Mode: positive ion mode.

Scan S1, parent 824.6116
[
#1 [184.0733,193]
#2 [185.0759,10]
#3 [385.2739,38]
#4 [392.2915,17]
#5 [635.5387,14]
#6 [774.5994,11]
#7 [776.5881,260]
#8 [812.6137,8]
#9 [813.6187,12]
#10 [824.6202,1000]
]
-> Ion formula probably C47H87NO8P+. A better scan would help confirm this. Elutes at 7.3 min.

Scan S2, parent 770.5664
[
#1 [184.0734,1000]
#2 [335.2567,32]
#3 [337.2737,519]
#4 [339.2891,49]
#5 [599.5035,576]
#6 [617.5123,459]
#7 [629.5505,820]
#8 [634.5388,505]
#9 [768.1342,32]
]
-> Ion formula probably C43H81NO8P+. Likely class: Glycerophospholipids. Elutes at 7.3 min.
Annotated peaks: 184.0734 = C5H15NO4P+; 337.2737 = C21H37O3+; 339.2891 = C21H39O3+; 599.5035 = C39H67O4+; 617.5123 = C39H69O5+; 629.5505 = C41H73O4+; 634.5388 = C39H72NO5+

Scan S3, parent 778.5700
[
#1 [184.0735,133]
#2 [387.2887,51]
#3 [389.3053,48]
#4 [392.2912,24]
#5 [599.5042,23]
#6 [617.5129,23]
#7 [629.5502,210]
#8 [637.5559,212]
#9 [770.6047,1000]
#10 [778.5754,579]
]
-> Ion formula C45H81NO7P+; adduct and structure open. Elutes at 7.3 min.

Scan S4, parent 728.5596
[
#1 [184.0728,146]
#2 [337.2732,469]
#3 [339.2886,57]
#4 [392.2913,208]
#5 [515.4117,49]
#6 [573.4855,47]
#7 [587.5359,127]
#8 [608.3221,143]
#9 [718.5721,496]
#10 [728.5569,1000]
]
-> Ion formula C41H79NO7P+; adduct and structure open. Likely class: Glycerophospholipids. Elutes at 7.4 min.
Annotated peaks: 184.0728 = C5H15NO4P+; 337.2732 = C21H37O3+; 339.2886 = C21H39O3+; 392.2913 = C20H43NO4P+; 573.4855 = C37H65O4+; 728.5569 = precursor

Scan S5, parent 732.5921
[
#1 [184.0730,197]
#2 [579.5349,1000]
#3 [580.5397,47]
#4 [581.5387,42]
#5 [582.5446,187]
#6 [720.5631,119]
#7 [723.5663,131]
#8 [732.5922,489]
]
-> Likely the lipid PE O-36:1 (C41H82NO7P, [M+H]+). A better scan would help confirm this. Elutes at 7.4 min.
Annotated peaks: 184.0730 = C5H15NO4P+; 579.5349 = C37H71O4+; 582.5446 = C36H72NO4+; 732.5922 = precursor

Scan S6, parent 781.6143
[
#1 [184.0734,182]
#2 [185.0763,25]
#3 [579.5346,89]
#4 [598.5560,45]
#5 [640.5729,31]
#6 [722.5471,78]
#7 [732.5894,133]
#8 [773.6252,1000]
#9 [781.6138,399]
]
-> Ion formula probably C43H87N2NaO6P+. A better scan would help confirm this. Much of the strong signal is not assigned to this ion. Elutes at 7.4 min.

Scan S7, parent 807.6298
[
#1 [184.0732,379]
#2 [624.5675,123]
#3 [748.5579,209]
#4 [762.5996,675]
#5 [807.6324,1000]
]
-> A weak lead: SM 40:2;O2, C45H89N2O6P, [M+Na]+. A better scan would help confirm this. Elutes at 7.5 min.
Annotated peaks: 624.5675 = C40H75NNaO2+; 748.5579 = C42H80NNaO6P+ loss of C3H9N; 807.6324 = precursor

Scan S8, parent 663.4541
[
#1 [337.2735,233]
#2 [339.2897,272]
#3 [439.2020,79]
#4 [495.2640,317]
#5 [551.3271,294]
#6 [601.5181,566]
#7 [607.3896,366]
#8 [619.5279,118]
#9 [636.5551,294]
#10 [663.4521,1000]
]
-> Likely formula C42H63O4P ([M+H]+, ion C42H64O4P+). Elutes at 7.7 min.

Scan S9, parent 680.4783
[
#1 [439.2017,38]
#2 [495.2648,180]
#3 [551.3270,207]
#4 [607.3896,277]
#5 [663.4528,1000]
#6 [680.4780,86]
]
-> [M+NH4]+ of C42H63O4P, probably Tris(2,4-di-tert-butylphenyl)phosphate, CC(C)(C)c1ccc(OP(=O)(Oc2ccc(C(C)(C)C)cc2C(C)(C)C)Oc2ccc(C(C)(C)C)cc2C(C)(C)C)c(C(C)(C)C)c1. Likely class: Organic phosphoric acids and derivatives. Elutes at 7.7 min.
Annotated peaks: 495.2648 = C30H40O4P+; 551.3270 = C34H48O4P+; 607.3896 = C38H56O4P+ loss of C4H11N; 663.4528 = C42H64O4P+ loss of NH3; 680.4780 = precursor
Candidates for C42H63O4P [M+NH4]+, with the chance of each: 0.73 Tris(2,4-di-tert-butylphenyl)phosphate, CC(C)(C)c1ccc(OP(=O)(Oc2ccc(C(C)(C)C)cc2C(C)(C)C)Oc2ccc(C(C)(C)C)cc2C(C)(C)C)c(C(C)(C)C)c1; 0.04 tris(3,5-ditert-butylphenyl) phosphate, CC(C)(C)c1cc(OP(=O)(Oc2cc(C(C)(C)C)cc(C(C)(C)C)c2)Oc2cc(C(C)(C)C)cc(C(C)(C)C)c2)cc(C(C)(C)C)c1; 0.23 none of these

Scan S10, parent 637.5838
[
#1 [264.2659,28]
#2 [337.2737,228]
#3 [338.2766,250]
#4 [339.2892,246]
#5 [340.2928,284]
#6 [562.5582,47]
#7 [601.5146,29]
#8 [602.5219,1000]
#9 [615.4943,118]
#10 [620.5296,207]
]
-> Ion formula probably C39H77N2O4+. Much of the strong signal is not assigned to this ion. Elutes at 7.7 min.

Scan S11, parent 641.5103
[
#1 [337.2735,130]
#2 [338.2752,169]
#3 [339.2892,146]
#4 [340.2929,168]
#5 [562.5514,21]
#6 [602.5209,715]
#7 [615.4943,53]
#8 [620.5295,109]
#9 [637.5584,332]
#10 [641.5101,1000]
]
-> Ion formula probably C39H70NaO5+. A better scan would help confirm this. Elutes at 7.7 min.

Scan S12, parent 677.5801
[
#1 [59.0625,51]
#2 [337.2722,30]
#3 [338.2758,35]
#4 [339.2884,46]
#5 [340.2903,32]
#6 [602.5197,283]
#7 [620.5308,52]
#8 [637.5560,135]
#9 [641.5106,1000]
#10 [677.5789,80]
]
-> Reads as inorganic or metal-containing ion. Elutes at 7.7 min.

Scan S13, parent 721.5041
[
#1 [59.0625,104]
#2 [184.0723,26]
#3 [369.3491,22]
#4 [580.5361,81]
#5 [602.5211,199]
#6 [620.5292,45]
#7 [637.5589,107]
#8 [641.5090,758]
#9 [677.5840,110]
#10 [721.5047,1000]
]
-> Ion formula probably C44H70N2O4P+. This ion alone may not settle the call. Elutes at 7.8 min.

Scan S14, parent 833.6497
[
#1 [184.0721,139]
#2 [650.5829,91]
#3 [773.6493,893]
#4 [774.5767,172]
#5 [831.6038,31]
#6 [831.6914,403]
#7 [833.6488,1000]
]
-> Ion formula probably C47H91N2NaO6P+. Elutes at 7.8 min.

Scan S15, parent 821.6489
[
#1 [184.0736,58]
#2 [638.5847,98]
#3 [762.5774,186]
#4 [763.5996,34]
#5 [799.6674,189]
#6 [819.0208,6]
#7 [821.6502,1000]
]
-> Ion formula C46H91N2NaO6P+; adduct and structure open. Elutes at 7.9 min.
Annotated peaks: 762.5774 = C43H82NNaO6P+ loss of C3H9N; 763.5996 = C44H85NaO6P+ loss of C2H6N2; 821.6502 = precursor

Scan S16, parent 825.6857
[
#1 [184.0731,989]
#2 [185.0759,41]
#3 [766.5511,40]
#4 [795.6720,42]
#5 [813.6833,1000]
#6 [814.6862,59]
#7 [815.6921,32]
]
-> Ion formula probably C48H94N2O6P+. A better scan would help confirm this. Elutes at 7.9 min.
Annotated peaks: 184.0731 = C5H15NO4P+; 795.6720 = C47H92N2O5P+ loss of CH2O

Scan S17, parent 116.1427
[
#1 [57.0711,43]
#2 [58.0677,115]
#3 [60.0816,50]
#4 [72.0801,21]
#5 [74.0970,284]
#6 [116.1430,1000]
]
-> Likely formula C7H17N ([M+H]+, ion C7H18N+). Likely class: Organonitrogen compounds. Elutes at 8.0 min.
Annotated peaks: 60.0816 = C3H10N+ loss of C4H8; 72.0801 = C4H10N+ loss of C3H8; 74.0970 = C4H12N+ loss of C3H6; 116.1430 = precursor
Candidates for C7H17N [M+H]+, with the chance of each: 0.08 Butylisopropylamine, CCCCNC(C)C; 0.03 methanidyl(dipropyl)azanium, [CH2-][NH+](CCC)CCC; 0.89 none of these

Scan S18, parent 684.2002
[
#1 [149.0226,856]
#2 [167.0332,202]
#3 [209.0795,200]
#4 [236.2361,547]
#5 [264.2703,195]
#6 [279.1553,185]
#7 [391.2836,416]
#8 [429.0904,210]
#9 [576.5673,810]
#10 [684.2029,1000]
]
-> Reads as siloxane background ion. A better scan would help confirm this. Elutes at 8.0 min.

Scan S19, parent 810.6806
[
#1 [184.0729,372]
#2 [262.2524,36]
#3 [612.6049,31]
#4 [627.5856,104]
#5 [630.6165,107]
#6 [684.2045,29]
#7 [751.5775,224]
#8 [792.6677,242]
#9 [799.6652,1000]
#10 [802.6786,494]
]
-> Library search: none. No confident formula. Mass differences fit H2O to 792.6677, C6H12O6 to 630.6165. Elutes at 8.1 min.

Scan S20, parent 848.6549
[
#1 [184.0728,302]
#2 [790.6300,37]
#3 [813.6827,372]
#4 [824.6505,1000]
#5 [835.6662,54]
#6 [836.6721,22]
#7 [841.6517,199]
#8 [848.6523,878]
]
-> Ion formula probably C50H91NO7P+. Elutes at 8.1 min.

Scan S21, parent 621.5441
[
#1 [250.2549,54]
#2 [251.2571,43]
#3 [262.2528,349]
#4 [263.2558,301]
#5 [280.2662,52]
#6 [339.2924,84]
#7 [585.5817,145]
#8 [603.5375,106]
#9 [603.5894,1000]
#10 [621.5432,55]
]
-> Ion formula probably C39H73O5+. Much of the strong signal is not assigned to this ion. Elutes at 8.1 min.

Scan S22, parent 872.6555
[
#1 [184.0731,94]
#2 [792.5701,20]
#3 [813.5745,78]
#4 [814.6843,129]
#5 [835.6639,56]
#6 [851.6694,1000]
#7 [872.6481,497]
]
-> Ion formula probably C50H92NNaO7P+. This ion alone may not settle the call. Much of the strong signal is not assigned to this ion. Elutes at 8.2 min.

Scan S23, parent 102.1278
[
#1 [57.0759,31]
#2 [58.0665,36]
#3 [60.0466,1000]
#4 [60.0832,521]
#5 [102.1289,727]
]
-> Ion formula probably C6H16N+. Much of the strong signal is not assigned to this ion. Elutes at 8.2 min.

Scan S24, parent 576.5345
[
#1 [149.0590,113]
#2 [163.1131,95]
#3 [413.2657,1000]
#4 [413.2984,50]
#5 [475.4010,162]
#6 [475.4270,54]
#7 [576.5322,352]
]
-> Ion formula probably C37H70NO3+. A better scan would help confirm this. Much of the strong signal is not assigned to this ion. Elutes at 8.3 min.

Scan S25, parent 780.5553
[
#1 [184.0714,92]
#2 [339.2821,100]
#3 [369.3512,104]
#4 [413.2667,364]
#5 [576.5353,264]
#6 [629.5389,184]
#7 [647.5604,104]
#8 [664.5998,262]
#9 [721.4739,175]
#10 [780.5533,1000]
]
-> Ion formula probably C44H79NO8P+. Elutes at 8.3 min.
Annotated peaks: 369.3512 = C27H45+; 576.5353 = C37H70NO3+; 647.5604 = C41H75O5+; 780.5533 = precursor

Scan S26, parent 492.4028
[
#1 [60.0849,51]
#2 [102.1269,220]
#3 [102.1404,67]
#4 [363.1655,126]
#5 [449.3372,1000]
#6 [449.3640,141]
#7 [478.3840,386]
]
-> Ion formula probably C30H54NO4+. A better scan would help confirm this. Much of the strong signal is not assigned to this ion. Elutes at 8.3 min.

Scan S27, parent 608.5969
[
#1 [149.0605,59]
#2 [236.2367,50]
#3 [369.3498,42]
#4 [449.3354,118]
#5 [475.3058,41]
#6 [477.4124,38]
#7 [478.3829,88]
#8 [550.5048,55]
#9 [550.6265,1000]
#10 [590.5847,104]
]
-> Ion formula C39H78NO3+; adduct and structure open. Much of the strong signal is not assigned to this ion. Elutes at 8.4 min.

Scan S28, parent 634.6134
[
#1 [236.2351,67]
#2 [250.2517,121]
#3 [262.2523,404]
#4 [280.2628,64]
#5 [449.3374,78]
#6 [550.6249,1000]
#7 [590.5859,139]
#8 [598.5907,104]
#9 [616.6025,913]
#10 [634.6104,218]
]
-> Ion formula C41H80NO3+; adduct and structure open. A better scan would help confirm this. Elutes at 8.4 min.
Annotated peaks: 250.2517 = C17H32N+; 262.2523 = C18H32N+; 280.2628 = C18H34NO+; 590.5859 = C39H76NO2+ loss of C2H4O; 598.5907 = C41H76NO+ loss of 2 H2O; 616.6025 = C41H78NO2+ loss of H2O; 634.6104 = precursor

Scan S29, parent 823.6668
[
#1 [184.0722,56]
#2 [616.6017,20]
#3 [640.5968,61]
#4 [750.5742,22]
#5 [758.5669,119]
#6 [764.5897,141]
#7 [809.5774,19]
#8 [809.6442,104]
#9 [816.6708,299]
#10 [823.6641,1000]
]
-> Ion formula C46H93N2NaO6P+; adduct and structure open. Elutes at 8.4 min.

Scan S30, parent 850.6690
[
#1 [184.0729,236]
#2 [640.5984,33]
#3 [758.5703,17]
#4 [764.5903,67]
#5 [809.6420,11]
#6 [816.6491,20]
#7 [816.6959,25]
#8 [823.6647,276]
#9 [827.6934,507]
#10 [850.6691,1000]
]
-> Ion formula probably C50H93NO7P+. Elutes at 8.4 min.

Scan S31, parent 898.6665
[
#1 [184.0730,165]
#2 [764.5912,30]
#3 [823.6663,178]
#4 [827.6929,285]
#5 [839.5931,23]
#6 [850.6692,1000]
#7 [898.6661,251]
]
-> A weak lead: PC O-44:6, C52H94NO7P, [M+Na]+. This ion alone may not settle the call. Elutes at 8.4 min.

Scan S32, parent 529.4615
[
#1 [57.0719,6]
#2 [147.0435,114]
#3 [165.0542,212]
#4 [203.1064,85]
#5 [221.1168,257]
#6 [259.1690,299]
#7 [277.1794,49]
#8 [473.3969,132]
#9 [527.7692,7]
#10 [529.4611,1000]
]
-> Tentatively CCCCCCCCCCCCCCCCCCOC(=O)C=Cc1cc(C(C)(C)C)c(O)c(C(C)(C)C)c1 or a related isomer (C35H60O3, [M+H]+). Elutes at 8.4 min.
Annotated peaks: 147.0435 = C9H7O2+; 165.0542 = C9H9O3+; 203.1064 = C13H15O2+; 221.1168 = C13H17O3+; 259.1690 = C17H23O2+; 277.1794 = C17H25O3+; 473.3969 = C31H53O3+ loss of C4H8; 529.4611 = precursor
Candidates for C35H60O3 [M+H]+, with the chance of each: 0.69 CCCCCCCCCCCCCCCCCCOC(=O)C=Cc1cc(C(C)(C)C)c(O)c(C(C)(C)C)c1; 0.31 none of these

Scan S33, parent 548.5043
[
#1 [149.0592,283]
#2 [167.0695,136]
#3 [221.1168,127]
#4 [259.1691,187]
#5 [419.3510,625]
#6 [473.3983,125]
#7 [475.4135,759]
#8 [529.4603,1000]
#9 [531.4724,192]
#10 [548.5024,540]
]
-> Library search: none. Formula candidates: C35H66NO3+ (70% of fragment height). The first would be C35H65NO3 as [M+H]+. Assuming C35H66NO3+: peaks explained: 475.4135 C31H55O3+, 419.3510 C27H47O3+, 259.1691 C17H23O2+, 221.1168 C13H17O3+, 167.0695 C9H11O3+, 149.0592 C9H9O2+. Elutes at 8.4 min.

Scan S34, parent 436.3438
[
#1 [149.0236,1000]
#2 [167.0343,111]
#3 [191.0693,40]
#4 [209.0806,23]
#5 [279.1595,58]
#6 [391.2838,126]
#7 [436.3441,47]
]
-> Likely formula C26H42O4 ([M+NH4]+, ion C26H46NO4+). Likely class: Benzene and substituted derivatives. A better scan would help confirm this. Elutes at 8.4 min.
Annotated peaks: 149.0236 = C8H5O3+; 167.0343 = C8H7O4+; 279.1595 = C16H23O4+; 391.2838 = C24H39O4+ loss of C2H7N; 436.3441 = precursor

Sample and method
Source: Homo sapiens
This injection: material: plasma
Dataset: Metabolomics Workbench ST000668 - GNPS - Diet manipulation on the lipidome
